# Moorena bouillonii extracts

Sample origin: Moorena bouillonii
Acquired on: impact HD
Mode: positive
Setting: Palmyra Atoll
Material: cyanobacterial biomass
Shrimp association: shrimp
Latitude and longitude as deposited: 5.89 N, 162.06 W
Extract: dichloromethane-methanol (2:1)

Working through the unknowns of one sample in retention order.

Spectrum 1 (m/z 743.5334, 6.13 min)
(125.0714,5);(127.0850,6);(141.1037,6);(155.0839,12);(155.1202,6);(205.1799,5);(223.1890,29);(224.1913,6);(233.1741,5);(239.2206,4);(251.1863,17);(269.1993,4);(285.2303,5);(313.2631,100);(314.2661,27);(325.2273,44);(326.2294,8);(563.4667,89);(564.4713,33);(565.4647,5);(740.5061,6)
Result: Neutral losses: C6H12O6 to 563.4667. Small ions: 125.0714 C6H9N2O+.

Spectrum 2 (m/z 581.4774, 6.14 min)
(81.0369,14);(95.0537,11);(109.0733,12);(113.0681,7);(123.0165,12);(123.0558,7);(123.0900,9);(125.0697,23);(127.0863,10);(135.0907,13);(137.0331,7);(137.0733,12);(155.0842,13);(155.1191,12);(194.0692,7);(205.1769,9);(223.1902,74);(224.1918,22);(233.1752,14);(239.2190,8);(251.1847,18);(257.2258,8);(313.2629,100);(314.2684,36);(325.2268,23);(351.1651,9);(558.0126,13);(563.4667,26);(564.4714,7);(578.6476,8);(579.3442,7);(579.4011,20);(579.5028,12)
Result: Neutral losses: H2O to 563.4667. Small ions: 127.0863 C6H11N2O+, 123.0558 C6H7N2O+.

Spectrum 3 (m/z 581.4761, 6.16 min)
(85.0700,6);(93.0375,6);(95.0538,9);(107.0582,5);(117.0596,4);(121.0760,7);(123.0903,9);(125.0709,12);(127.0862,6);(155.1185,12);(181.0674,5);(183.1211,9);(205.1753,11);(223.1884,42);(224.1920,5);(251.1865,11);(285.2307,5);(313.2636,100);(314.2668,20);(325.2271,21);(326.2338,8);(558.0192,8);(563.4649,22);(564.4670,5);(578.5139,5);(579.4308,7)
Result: Neutral losses: H2O to 563.4649. Small ions: 155.1185 C8H15N2O+, 125.0709 C6H9N2O+, 121.0760 C7H9N2+.

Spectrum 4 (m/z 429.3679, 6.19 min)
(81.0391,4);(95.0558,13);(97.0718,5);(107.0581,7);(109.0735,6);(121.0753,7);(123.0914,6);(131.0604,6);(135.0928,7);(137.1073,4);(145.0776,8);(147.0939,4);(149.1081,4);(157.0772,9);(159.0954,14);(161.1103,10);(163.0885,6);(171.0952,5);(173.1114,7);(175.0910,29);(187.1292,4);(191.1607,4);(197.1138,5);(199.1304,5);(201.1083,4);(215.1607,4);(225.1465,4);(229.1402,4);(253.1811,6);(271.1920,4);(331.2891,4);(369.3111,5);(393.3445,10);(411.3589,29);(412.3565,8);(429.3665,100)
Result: Small ions: 137.1073 C8H13N2+, 131.0604 C8H7N2+, 123.0914 C7H11N2+.

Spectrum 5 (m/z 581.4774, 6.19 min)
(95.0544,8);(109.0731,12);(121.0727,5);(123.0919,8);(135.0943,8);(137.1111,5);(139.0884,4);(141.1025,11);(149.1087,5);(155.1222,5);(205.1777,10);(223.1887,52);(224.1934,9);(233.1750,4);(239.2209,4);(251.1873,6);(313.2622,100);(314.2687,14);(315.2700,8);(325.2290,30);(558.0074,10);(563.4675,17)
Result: Small ions: 141.1025 C7H13N2O+, 123.0919 C7H11N2+.

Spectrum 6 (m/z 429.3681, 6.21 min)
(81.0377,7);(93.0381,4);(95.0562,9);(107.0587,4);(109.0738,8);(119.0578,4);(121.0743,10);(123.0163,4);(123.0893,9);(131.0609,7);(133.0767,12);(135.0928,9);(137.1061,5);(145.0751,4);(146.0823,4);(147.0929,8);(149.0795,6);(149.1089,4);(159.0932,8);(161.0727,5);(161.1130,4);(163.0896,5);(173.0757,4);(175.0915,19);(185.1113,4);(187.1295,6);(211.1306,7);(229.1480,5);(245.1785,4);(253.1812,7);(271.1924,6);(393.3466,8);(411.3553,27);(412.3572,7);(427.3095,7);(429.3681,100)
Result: Neutral losses: 2 H2O to 393.3466. Small ions: 131.0609 C8H7N2+.

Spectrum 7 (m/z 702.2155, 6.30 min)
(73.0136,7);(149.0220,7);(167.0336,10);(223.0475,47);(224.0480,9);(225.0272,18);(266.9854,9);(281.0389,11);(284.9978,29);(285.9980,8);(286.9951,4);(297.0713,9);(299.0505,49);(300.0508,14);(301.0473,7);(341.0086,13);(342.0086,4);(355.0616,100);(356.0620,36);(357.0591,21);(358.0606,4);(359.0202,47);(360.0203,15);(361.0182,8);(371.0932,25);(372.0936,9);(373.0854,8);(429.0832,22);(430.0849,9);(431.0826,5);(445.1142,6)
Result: Candidate ion formulas, none certain: C32H36N3O15+ (score 0.25, explains 97%).

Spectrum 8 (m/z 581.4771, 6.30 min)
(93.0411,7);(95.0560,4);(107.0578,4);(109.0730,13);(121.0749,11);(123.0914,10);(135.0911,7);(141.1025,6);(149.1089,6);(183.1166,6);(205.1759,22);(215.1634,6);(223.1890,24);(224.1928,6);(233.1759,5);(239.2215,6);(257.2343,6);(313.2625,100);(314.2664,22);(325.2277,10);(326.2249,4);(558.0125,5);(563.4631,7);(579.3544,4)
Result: Small ions: 141.1025 C7H13N2O+, 135.0911 C8H11N2+, 123.0914 C7H11N2+.

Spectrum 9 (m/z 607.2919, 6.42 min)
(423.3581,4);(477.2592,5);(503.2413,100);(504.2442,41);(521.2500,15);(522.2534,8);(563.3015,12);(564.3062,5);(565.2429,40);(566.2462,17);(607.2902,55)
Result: Neutral losses: C3H6 to 565.2429, CO2 to 563.3015.

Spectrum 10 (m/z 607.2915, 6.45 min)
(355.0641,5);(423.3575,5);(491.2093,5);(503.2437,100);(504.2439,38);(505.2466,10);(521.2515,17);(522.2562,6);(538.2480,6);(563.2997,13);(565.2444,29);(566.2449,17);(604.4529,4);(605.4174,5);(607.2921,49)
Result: Neutral losses: C3H6 to 565.2444, CO2 to 563.2997.

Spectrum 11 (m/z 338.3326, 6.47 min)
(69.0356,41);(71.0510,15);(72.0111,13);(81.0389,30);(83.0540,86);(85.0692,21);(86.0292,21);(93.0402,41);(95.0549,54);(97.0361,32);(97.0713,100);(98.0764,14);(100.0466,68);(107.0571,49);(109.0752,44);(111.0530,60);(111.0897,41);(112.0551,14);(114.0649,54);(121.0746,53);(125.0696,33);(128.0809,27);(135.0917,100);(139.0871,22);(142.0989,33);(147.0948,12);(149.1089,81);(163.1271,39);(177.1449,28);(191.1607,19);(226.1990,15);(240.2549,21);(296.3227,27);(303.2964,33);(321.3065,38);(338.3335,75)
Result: Neutral losses: NH3 to 321.3065. Small ions: 135.0917 C8H11N2+.

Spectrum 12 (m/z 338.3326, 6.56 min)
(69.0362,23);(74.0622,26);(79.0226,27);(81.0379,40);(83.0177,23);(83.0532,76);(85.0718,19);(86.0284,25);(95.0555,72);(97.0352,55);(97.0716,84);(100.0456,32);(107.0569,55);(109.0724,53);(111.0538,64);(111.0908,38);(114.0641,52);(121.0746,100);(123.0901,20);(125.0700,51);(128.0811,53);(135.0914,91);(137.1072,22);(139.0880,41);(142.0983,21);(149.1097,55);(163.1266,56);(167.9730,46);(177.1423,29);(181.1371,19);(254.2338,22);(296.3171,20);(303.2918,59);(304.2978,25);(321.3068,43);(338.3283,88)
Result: Small ions: 137.1072 C8H13N2+, 135.0914 C8H11N2+.

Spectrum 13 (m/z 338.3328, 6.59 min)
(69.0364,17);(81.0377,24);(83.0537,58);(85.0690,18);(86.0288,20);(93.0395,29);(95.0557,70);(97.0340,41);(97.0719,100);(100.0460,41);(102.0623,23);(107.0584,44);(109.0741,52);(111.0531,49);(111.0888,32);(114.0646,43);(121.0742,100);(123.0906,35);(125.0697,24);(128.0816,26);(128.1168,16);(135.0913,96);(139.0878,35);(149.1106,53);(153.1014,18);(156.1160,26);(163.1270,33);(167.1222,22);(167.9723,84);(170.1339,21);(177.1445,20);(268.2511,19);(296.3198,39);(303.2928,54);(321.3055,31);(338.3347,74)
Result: Neutral losses: NH3 to 321.3055. Small ions: 135.0913 C8H11N2+, 128.0816 C5H10N3O+.

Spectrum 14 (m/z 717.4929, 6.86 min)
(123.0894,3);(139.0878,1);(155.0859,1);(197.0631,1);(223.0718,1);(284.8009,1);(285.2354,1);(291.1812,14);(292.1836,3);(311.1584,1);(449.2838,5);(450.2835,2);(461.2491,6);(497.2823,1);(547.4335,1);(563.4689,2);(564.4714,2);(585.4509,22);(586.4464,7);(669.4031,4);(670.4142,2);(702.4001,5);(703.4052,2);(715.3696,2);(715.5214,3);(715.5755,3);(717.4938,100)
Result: Neutral losses: C5H8O4 to 585.4509. Small ions: 155.0859 C12H11+.

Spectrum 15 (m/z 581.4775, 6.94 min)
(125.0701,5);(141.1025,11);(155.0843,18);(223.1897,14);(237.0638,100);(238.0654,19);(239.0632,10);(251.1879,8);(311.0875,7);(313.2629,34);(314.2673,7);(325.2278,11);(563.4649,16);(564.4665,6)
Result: Neutral losses: H2O to 563.4649. Small ions: 141.1025 C7H13N2O+.

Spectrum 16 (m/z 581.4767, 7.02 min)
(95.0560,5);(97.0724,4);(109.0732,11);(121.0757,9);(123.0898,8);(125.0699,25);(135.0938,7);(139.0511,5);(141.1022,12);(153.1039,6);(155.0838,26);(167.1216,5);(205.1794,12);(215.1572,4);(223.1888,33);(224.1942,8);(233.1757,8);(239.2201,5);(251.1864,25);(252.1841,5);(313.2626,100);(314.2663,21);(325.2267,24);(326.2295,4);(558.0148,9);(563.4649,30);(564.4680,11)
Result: Neutral losses: H2O to 563.4649. Small ions: 141.1022 C7H13N2O+, 121.0757 C7H9N2+.
